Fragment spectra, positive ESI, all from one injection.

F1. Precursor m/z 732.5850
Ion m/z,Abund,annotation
95.085,2,
97.101,4,
99.117,3,
184.073,100,C5H15NO4P+
185.076,5,
265.252,4,
294.315,2,
308.294,5,C20H38NO+
339.288,33,C21H39O3+
340.292,51,
341.294,30,
367.318,4,
368.323,8,
369.326,5,
392.292,5,C20H43NO4P+
393.295,9,
394.297,5,
591.570,89,C39H75O3+ (C2H8NO4P lost)
Which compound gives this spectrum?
Tentative composition C41H83NO7P+. Likely class: Glycerophospholipids. Estimated probability 0.81. Retention 3644 s.

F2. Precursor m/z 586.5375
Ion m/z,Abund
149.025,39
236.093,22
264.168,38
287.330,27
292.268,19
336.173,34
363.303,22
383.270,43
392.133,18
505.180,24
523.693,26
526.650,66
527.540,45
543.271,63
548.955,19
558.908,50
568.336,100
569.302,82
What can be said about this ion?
Tentative composition C35H72NO5+. Retention 3645 s.

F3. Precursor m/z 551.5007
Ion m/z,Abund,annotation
95.085,97,C7H11+
96.089,10,
97.101,31,C7H13+
98.104,4,
109.101,68,C8H13+
110.104,8,
111.117,10,C8H15+
123.116,38,C9H15+
124.120,5,
125.132,6,C9H17+
137.132,20,C10H17+
151.148,7,C11H19+
165.163,5,C12H21+
221.225,8,C16H29+
222.228,3,
239.236,46,C16H31O+
240.240,13,
551.502,100,C35H67O4+ precursor
What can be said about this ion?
The ion is C35H67O4+. Likely class: Glycerolipids. Estimated probability 1.00. Retention 3648 s.

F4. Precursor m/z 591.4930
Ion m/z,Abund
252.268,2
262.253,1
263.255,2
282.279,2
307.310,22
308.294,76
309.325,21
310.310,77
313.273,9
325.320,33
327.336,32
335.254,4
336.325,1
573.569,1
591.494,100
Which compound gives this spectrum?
Tentative composition C35H68NaO5+. Some main peaks are unassigned, so the spectrum may be mixed. Retention 3648 s.

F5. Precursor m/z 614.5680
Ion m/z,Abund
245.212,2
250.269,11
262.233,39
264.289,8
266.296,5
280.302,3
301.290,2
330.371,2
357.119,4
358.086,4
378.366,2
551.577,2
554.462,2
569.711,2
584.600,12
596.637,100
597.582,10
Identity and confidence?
Tentative composition C37H76NO5+. A better scan would help confirm this. Retention 3649 s.

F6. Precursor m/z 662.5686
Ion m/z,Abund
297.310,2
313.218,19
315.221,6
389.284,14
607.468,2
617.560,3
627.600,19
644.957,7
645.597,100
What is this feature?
Tentative composition C41H76NO5+. A better scan would help confirm this. Some main peaks are unassigned, so the spectrum may be mixed. Retention 3651 s.

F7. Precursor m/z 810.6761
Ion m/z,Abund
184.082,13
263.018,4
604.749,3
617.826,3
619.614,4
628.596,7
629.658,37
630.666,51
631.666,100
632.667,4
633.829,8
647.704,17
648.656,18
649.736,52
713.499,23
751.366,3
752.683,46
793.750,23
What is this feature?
Tentative composition C48H92NO8+. Retention 3653 s.

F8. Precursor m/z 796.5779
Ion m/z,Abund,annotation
95.085,14,C7H11+
97.101,9,C7H13+
109.101,9,C8H13+
111.117,4,
120.966,100,
123.116,4,C9H15+
145.997,7,C2H6NNaO3P+
164.008,97,C2H8NNaO4P+
184.073,7,
264.268,7,C18H34N+
265.271,11,
266.274,6,
293.283,6,C20H37O+
443.253,5,
461.261,5,C21H43NaO7P+
469.267,9,C23H43NaO6P+
633.580,61,
655.562,29,C41H76NaO4+ (C2H8NO4P lost)
What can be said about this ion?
Tentative composition C43H84NNaO8P+. Likely class: Glycerophospholipids. Estimated probability 0.71. Retention 3654 s.

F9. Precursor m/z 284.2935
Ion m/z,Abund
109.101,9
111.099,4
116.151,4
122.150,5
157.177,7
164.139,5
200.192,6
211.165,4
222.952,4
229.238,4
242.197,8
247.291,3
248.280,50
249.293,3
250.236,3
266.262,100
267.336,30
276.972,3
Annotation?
Tentative composition C18H38NO+. Retention 3656 s.

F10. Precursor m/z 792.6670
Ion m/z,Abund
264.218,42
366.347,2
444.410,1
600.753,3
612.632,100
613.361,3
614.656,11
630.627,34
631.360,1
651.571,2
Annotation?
The ion is C48H90NO7+. A better scan would help confirm this. Retention 3657 s.

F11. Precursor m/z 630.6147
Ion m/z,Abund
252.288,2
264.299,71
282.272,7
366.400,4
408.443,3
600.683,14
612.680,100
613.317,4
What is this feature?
The ion is C42H80NO2+. A better scan would help confirm this. Some main peaks are unassigned, so the spectrum may be mixed. Retention 3658 s.

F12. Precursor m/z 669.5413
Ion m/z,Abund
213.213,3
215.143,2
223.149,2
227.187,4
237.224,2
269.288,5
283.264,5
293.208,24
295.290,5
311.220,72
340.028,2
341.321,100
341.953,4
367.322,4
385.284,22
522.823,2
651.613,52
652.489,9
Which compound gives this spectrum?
The ion is C43H73O5+. A better scan would help confirm this. Retention 3658 s.

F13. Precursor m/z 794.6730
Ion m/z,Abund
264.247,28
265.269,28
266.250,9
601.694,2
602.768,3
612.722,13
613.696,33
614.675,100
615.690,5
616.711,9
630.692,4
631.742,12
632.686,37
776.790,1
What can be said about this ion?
The ion is C48H90NO7+. The selected precursor is its M+2 isotope peak. Retention 3659 s.

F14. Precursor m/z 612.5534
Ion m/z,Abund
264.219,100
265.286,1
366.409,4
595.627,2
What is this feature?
Tentative composition C37H74NO5+. A better scan would help confirm this. Retention 3661 s.

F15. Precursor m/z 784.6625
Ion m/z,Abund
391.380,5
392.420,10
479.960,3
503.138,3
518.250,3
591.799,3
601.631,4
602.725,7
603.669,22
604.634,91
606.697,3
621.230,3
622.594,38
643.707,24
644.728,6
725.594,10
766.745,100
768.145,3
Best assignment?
Tentative composition C46H90NO8+. Retention 3661 s.

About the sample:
Organism: Mus musculus
MS platform: LTQ Orbitrap Velos
Preparation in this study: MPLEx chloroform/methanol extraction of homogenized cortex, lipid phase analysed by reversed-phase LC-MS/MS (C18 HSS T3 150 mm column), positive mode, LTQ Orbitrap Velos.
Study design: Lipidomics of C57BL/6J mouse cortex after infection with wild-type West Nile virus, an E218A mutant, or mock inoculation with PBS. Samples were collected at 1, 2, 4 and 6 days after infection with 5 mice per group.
Time: 2 days
Material: brain cortex
Method: LC-MS/MS lipidomics, positive mode, C18 150 mm
Treatment: West Nile virus E218A mutant
Extract: MPLEx chloroform/methanol, lipid phase
Strain: C57BL/6J
Dataset: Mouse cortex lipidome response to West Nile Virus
